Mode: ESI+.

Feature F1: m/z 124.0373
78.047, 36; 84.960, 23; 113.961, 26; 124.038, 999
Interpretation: Composition C6H6NO2+; not identified further. This scan alone may not settle the call. Retention time: 3.7 min.

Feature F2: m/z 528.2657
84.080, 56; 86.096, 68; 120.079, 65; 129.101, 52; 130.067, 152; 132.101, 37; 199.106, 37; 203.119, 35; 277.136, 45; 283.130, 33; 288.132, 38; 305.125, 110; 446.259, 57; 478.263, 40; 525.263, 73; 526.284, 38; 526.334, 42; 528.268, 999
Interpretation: Low-mass fragments fit 86.096 C5H12N+, 84.080 C5H10N+. Commonly read as 86.096 (leucine or isoleucine immonium), 84.080 (lysine or pipecolate immonium), though other structures fit. No formula scored well. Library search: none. Retention time: 3.7 min.

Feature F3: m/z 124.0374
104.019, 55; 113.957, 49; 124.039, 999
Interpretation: Composition C6H6NO2+; not identified further. This scan alone may not settle the call. Retention time: 3.8 min.

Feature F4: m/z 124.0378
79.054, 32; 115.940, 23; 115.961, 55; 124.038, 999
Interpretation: Ion formula probably C6H6NO2+. This scan alone may not settle the call. Retention time: 3.9 min.

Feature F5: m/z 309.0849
180.083, 36; 204.066, 25; 205.075, 81 "C14H9N2+"; 206.081, 167; 207.084, 23; 217.072, 22; 234.076, 20; 235.087, 30 "C15H11N2O+"; 247.236, 22; 263.080, 489 "C16H11N2O2+"; 263.231, 18; 264.084, 98; 265.252, 20; 281.092, 169 "C16H13N2O3+"; 282.093, 23; 291.075, 38 "C17H11N2O3+"; 292.082, 19; 309.085, 999 "precursor"
Interpretation: [M+H]+ of C17H12N2O4, probably Flazin, O=C(O)c1cc2c([nH]c3ccccc32)c(-c2ccc(CO)o2)n1. Likely class: Harmala alkaloids. Retention time: 3.9 min.
Structure candidates for C17H12N2O4 [M+H]+, most likely first: 79% Flazin, O=C(O)c1cc2c([nH]c3ccccc32)c(-c2ccc(CO)o2)n1; 21% other

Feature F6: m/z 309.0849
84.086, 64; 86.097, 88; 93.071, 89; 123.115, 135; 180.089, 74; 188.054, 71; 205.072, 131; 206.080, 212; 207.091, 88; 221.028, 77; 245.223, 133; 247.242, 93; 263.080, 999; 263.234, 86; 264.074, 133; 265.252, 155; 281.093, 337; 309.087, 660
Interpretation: Composition C17H13N2O4+; not identified further. This scan alone may not settle the call. Retention time: 4.0 min.

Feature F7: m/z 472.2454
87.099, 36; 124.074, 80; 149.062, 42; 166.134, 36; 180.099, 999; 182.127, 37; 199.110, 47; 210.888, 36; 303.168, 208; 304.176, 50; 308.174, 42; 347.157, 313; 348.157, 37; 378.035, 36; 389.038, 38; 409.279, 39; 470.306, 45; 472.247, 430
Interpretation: Formula candidates: C23H39NO7P+ 0.14. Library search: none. Retention time: 4.0 min.

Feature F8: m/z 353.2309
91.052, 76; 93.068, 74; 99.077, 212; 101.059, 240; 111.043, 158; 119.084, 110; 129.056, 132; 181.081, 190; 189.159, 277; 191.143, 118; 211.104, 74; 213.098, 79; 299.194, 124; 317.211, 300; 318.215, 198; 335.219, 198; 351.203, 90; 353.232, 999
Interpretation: Composition C20H33O5+; not identified further. Retention time: 4.2 min.

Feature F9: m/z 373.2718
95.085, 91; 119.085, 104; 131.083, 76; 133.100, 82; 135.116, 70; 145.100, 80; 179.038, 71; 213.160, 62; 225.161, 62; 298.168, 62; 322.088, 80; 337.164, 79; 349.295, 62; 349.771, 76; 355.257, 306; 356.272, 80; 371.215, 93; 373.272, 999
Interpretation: Composition C24H37O3+; not identified further. Retention time: 4.2 min.

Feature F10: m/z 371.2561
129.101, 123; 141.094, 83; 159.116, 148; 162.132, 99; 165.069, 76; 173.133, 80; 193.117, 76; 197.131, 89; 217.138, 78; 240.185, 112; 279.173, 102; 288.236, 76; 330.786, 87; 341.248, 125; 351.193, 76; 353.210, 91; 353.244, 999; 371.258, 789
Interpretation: Neutral losses: H2O to 353.244, CH2O to 341.248. No formula scored well. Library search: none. Retention time: 4.2 min.

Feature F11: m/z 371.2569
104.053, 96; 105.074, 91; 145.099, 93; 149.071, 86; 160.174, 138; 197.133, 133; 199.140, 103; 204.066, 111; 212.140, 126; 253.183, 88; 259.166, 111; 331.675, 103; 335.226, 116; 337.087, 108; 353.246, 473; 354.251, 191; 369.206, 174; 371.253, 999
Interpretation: Ion formula probably C24H35O3+. Retention time: 4.3 min.

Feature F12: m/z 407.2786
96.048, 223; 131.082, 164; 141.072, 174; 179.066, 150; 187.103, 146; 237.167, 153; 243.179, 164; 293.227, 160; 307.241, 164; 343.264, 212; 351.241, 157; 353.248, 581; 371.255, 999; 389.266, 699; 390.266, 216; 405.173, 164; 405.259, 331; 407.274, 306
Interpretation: Ion formula probably C24H39O5+. Retention time: 4.3 min.

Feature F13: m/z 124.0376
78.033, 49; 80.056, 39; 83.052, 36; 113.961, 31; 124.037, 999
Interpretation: [M+H]+ of C6H5NO2: Picolinic acid, O=C(O)c1ccccn1. Retention time: 4.4 min.

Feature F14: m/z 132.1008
86.096, 999 "C5H12N+"; 113.959, 55; 122.024, 90; 132.101, 580 "precursor"
Interpretation: Tentatively Leucine, CC(C)CC(N)C(=O)O or a related isomer (C6H13NO2, [M+H]+). Retention time: 4.4 min.
Structure candidates for C6H13NO2 [M+H]+, most likely first: 60% Leucine, CC(C)CC(N)C(=O)O; 6% Isoleucine, CCC(C)C(N)C(=O)O; 34% other

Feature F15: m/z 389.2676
159.111, 93; 169.097, 93; 179.141, 109 "C12H19O+"; 183.117, 102 "C14H15+"; 231.843, 122; 250.036, 96; 252.185, 89; 258.141, 87; 335.233, 145 "C24H31O+"; 336.238, 169; 353.249, 999 "C24H33O2+"; 354.236, 119; 371.231, 267; 371.258, 482 "C24H35O3+"; 372.268, 169; 373.272, 87; 387.210, 89; 389.264, 458 "precursor"
Interpretation: Ion formula probably C24H37O4+. Likely class: Steroids and steroid derivatives. Retention time: 4.5 min.
Structure candidates, most likely first: 21% 3,12-Diketocholanic acid, CC(CCC(=O)O)C1CCC2C3CCC4CC(=O)CCC4(C)C3CC(=O)C12C as [M+H]+; 3% 3beta,7alpha,12alpha-Trihydroxychol-5-en-24-oic Acid, CC(CCC(=O)O)C1CCC2C3C(O)C=C4CC(O)CCC4(C)C3CC(O)C12C as [M+H-H2O]+; 3% 7-Ketodeoxycholic acid, CC(CCC(=O)O)C1CCC2C3C(=O)CC4CC(O)CCC4(C)C3CC(O)C12C as [M+H-H2O]+; 73% other

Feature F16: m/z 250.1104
85.030, 44; 125.080, 42 "C5H9N4+"; 134.045, 95 "C5H4N5+"; 145.102, 55; 148.110, 44; 165.023, 105 "C6H5N4S+"; 166.025, 85; 167.027, 64; 182.047, 884 "C6H8N5S+"; 183.049, 74; 184.047, 44; 185.037, 50; 194.051, 135; 207.144, 58; 222.127, 40; 223.106, 58; 226.855, 45; 250.110, 999 "precursor"
Interpretation: Tentatively N-(3-methylbut-2-enyl)-2-methylsulfanyl-7H-purin-6-amine, CSc1nc(NCC=C(C)C)c2[nH]cnc2n1 (C11H15N5S, [M+H]+). This scan alone may not settle the call. Retention time: 4.5 min.
Structure candidates for C11H15N5S [M+H]+, most likely first: 54% N-(3-methylbut-2-enyl)-2-methylsulfanyl-7H-purin-6-amine, CSc1nc(NCC=C(C)C)c2[nH]cnc2n1; 46% other

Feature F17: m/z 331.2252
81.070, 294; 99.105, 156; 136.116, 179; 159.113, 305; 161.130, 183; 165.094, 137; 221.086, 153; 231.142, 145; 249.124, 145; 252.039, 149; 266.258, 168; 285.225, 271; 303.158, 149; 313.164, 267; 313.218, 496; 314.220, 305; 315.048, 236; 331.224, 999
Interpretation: Composition C21H31O3+; not identified further. This scan alone may not settle the call. Much of the strong signal is not assigned to this ion. Retention time: 4.5 min.

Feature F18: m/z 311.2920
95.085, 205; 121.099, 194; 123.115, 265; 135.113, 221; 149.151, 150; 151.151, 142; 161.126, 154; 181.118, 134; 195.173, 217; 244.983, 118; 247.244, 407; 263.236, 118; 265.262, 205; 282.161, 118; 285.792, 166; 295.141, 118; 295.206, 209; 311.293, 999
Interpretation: Ion formula probably C20H39O2+. Retention time: 4.5 min.

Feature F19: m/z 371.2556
119.083, 81 "C9H11+"; 145.101, 120 "C11H13+"; 147.115, 126 "C11H15+"; 159.113, 114; 171.115, 73 "C13H15+"; 185.132, 140 "C14H17+"; 211.136, 142; 213.161, 111 "C16H21+"; 229.158, 242 "C16H21O+"; 235.168, 90 "C15H23O2+"; 245.104, 72; 289.117, 73; 313.213, 75 "C21H29O2+"; 335.234, 156 "C24H31O+"; 338.774, 73; 353.255, 73; 355.263, 112; 371.259, 999 "precursor"
Interpretation: Composition C24H35O3+; not identified further. This scan alone may not settle the call. Retention time: 4.5 min.

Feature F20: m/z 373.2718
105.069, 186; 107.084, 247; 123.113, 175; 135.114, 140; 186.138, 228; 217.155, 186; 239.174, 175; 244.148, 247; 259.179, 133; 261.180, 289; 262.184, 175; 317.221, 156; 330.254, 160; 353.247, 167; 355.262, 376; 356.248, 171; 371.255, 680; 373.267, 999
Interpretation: Ion formula probably C24H37O3+. Retention time: 4.6 min.

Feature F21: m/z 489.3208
159.116, 504 "C12H15+"; 171.117, 343 "C13H15+"; 173.130, 402 "C13H17+"; 175.143, 305; 189.163, 305 "C14H21+"; 199.144, 351 "C15H19+"; 201.162, 423 "C15H21+"; 221.189, 440 "C15H25O+"; 223.129, 436 "C13H19O3+"; 253.189, 326; 370.245, 262; 389.281, 326 "C28H37O+"; 425.302, 406 "C28H41O3+"; 453.295, 999 "C29H41O4+"; 454.301, 305; 469.331, 258; 471.306, 470 "C29H43O5+"; 489.321, 300 "precursor"
Interpretation: Ion formula probably C29H45O6+. Retention time: 4.6 min.

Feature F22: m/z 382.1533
134.043, 62; 153.091, 27 "C9H13O2+"; 165.025, 35; 167.020, 27; 182.025, 45 "C8H8NO2S+"; 182.047, 509; 192.174, 28 "C13H22N+"; 194.047, 110; 209.154, 27 "C13H21O2+"; 225.192, 40; 250.074, 32 "C10H12N5OS+"; 250.109, 657; 251.111, 99; 252.107, 44 "C10H14N5O3+"; 295.133, 44; 331.214, 29; 380.269, 29; 382.153, 999 "precursor"
Interpretation: [M+H]+ of C16H23N5O4S, probably CSc1nc(NCC=C(C)C)c2ncn(C3OC(CO)C(O)C3O)c2n1. Likely class: Purine nucleosides. Retention time: 4.6 min.
Structure candidates for C16H23N5O4S [M+H]+, most likely first: 74% CSc1nc(NCC=C(C)C)c2ncn(C3OC(CO)C(O)C3O)c2n1; 26% other

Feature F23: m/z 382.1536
109.099, 119 "C8H13+"; 182.048, 491; 188.070, 106 "C11H10NO2+"; 194.046, 339; 239.145, 207; 250.111, 999 "C11H16N5S+"; 251.142, 110; 267.143, 110 "C12H19N4O3+"; 287.145, 110 "C15H19N4O2+"; 287.215, 110; 311.188, 119; 319.189, 110; 346.681, 110; 361.083, 140; 363.296, 182; 372.215, 135; 380.224, 207; 382.149, 830 "precursor"
Interpretation: Ion C16H24N5O4S+, likely [M+H]+ of C16H23N5O4S; structure open. Likely class: Purine nucleosides. Retention time: 4.7 min.
Structure candidates for C16H23N5O4S [M+H]+, most likely first: 46% CSc1nc(NCC=C(C)C)c2ncn(C3OC(CO)C(O)C3O)c2n1; 6% C=C(C)CCNc1nc(SC)nc2c1ncn2C1OC(CO)C(O)C1O; 3% CSc1nc2c(NCC=C(C)C)ncnc2n1C1OC(CO)C(O)C1O; 45% other

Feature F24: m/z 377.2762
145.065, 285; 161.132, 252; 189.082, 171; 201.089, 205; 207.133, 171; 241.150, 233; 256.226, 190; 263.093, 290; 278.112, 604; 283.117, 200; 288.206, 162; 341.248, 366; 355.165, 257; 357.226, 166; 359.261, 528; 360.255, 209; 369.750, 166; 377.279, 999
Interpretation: Ion formula probably C22H37N2O3+. This scan alone may not settle the call. Much of the strong signal is not assigned to this ion. Retention time: 4.7 min.

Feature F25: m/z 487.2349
173.131, 32; 185.134, 28; 245.150, 21; 335.237, 35; 353.245, 243 "C21H37O2S+"; 354.249, 65; 371.257, 999 "C21H39O3S+"; 372.259, 247; 373.264, 25; 389.266, 107 "C24H37O4+"; 390.268, 27; 485.329, 24
Interpretation: Ion C24H39O8S+, likely [M+H]+ of C24H38O8S; structure open. Likely class: Steroids and steroid derivatives. Retention time: 4.7 min.
Structure candidates for C24H38O8S [M+H]+, most likely first: 32% CC(CCC(=O)O)C1CCC2C3C(OS(=O)(=O)O)CC4CC(=O)CCC4(C)C3CC(O)C12C; 4% CC(CCC(=O)O)C1CCC2C3C(O)CC4CC(=O)CCC4(C)C3CC(OS(=O)(=O)O)C12C (in silico); 3% CC(CCC(=O)O)C1CCC2C3C(O)C=C4CC(OS(=O)(=O)O)CCC4(C)C3CC(O)C12C (in silico); 61% other

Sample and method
Species: Mus musculus
Instrument: maXis
This injection: extract: ethanol-water (9:1); strain: C57Bl/6; genotype: wild type; time: 6 months; antibiotics: none; treatment: normal chow diet; method: reverse phase C18, ESI positive, maXis Impact HD; material: feces
Data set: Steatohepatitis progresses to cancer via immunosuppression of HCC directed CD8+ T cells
